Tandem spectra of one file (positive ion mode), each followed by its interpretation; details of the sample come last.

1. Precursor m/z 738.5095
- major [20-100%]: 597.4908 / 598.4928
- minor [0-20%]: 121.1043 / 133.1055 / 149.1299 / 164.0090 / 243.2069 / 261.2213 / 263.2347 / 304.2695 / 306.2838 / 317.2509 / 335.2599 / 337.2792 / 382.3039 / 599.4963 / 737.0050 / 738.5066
Best ion formula, uncertain: C39H74NNaO8P+. This scan alone may not settle the call. Confidence 0.58. tR 549 s.
Peak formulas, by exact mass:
- m/z 738.5066 precursor
- m/z 263.2347 C16H32NaO+
- m/z 261.2213 C18H29O+
- m/z 164.0090 C2H8NNaO4P+

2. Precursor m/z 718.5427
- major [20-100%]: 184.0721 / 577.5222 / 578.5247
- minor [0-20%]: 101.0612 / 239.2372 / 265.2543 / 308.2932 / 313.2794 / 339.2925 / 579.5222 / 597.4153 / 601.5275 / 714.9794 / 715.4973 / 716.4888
Best ion formula, uncertain: C39H77NO8P+. This scan alone may not settle the call. Confidence 0.64. tR 551 s.
Peak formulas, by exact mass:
- m/z 577.5222 C37H69O4+
- m/z 265.2543 C18H33O+
- m/z 239.2372 C16H31O+

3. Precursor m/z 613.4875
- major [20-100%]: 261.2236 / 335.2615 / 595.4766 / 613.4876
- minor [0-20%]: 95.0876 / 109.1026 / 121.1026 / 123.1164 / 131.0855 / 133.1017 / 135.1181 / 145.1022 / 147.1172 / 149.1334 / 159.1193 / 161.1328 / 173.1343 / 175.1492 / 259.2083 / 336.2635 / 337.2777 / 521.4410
Precursor loses H2O to 595.4766. Fragments with one fitting formula: 161.1328 C12H17+, 149.1334 C11H17+, 147.1172 C11H15+, 145.1022 C11H13+, 133.1017 C10H13+, 131.0855 C10H11+, 123.1164 C9H15+. Formula: undetermined. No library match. tR 576 s.

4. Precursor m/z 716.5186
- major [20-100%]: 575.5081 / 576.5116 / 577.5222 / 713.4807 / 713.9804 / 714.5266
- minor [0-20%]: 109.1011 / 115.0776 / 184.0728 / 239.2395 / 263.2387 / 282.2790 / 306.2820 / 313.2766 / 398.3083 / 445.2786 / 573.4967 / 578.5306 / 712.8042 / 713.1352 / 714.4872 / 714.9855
Ion C39H75NO8P+, likely [M+H]+ of C39H74NO8P; structure open. This scan alone may not settle the call. Confidence 0.77. tR 586 s.
Peak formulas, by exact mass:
- m/z 577.5222 C37H69O4+
- m/z 313.2766 C22H35N+•
- m/z 282.2790 C18H36NO+
- m/z 263.2387 C18H31O+
- m/z 184.0728 C5H15NO4P+
- m/z 109.1011 C8H13+

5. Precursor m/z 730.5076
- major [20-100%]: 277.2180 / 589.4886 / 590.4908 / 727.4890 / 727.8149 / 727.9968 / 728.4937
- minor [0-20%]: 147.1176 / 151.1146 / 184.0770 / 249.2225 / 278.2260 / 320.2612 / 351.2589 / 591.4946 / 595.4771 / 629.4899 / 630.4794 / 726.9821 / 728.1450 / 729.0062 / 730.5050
Precursor loses C2H8NO4P to 589.4886. Fragments with one fitting formula: 147.1176 C11H15+. Formula: undetermined. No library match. tR 587 s.

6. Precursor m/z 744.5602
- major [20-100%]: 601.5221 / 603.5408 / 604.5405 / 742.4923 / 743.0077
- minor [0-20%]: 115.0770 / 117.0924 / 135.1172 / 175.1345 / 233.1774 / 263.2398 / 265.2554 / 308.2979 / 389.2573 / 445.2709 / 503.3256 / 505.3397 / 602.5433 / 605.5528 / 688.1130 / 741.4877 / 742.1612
Precursor loses C2H8NO4P to 603.5408. Fragments with one fitting formula: 135.1172 C10H15+. Formula: undetermined. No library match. tR 594 s.

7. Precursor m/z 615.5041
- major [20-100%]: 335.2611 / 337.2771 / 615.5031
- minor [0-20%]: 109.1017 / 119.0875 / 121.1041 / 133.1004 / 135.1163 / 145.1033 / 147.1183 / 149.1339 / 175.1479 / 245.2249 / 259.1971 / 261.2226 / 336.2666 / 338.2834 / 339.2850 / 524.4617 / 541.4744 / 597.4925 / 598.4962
Precursor loses H2O to 597.4925. Fragments with one fitting formula: 135.1163 C10H15+, 109.1017 C8H13+. Formula: undetermined. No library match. tR 595 s.

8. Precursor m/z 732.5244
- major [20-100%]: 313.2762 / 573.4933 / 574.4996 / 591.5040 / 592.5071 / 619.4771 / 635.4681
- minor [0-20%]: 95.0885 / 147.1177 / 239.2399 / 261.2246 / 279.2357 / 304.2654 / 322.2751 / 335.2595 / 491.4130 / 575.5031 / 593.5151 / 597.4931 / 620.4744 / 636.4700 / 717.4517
Precursor loses C2H8NO4P to 591.5040. Fragments with one fitting formula: 147.1177 C11H15+. Formula: undetermined. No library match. tR 603 s.

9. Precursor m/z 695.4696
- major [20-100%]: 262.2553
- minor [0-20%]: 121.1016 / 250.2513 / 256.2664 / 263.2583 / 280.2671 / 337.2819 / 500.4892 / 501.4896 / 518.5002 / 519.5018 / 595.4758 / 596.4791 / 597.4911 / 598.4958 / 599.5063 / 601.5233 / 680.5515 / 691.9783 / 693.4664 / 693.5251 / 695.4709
Best ion formula, uncertain: C39H68O8P+. This scan alone may not settle the call. Much of the strong signal is not assigned to this ion. tR 609 s.

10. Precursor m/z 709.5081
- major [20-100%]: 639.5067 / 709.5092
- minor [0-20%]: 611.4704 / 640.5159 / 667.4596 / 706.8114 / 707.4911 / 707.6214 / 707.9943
Best ion formula, uncertain: C46H71NaO2P+. Confidence 0.72. tR 699 s.
Peak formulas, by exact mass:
- m/z 709.5092 precursor
- m/z 667.4596 C43H65NaO2P+ loss of C3H6

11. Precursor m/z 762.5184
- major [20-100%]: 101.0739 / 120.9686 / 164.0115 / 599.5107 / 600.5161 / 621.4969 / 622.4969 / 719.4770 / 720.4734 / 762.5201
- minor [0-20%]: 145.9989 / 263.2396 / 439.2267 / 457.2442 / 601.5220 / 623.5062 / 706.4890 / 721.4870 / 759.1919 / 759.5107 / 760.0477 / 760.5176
Precursor loses C3H6 to 720.4734, C2H8NO4P to 621.4969. Formula: undetermined. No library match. tR 730 s.

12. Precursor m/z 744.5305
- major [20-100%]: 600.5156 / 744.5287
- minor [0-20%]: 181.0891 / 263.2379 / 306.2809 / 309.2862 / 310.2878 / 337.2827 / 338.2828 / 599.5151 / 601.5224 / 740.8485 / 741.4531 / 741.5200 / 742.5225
Candidate ion formulas, none certain: C44H75NO6P+ (72% of fragment height). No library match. tR 734 s.

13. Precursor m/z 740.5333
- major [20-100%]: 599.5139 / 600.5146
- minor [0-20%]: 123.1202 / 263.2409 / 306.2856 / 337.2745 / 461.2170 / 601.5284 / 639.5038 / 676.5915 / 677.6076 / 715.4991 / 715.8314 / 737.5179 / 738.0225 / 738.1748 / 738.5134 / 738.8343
Precursor loses C2H8NO4P to 599.5139. Candidate ion formulas, none certain: C41H74NO10+ (47% of fragment height). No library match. tR 735 s.

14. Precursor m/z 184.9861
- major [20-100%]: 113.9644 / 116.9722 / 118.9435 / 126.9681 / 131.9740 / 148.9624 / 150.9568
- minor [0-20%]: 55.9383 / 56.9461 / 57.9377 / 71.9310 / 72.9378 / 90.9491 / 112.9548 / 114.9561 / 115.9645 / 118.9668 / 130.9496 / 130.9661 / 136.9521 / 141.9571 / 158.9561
Likely inorganic or metal-containing ion. Confidence 0.80. tR 796 s.

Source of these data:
Source given for the study: food metagenome
MS platform: maXis
Method: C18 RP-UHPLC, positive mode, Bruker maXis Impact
Beverage category: complex
Material: strawberry protein shake
Extract: ethanol extraction
Data set: GFOP beverage
Keywords: food, beverage
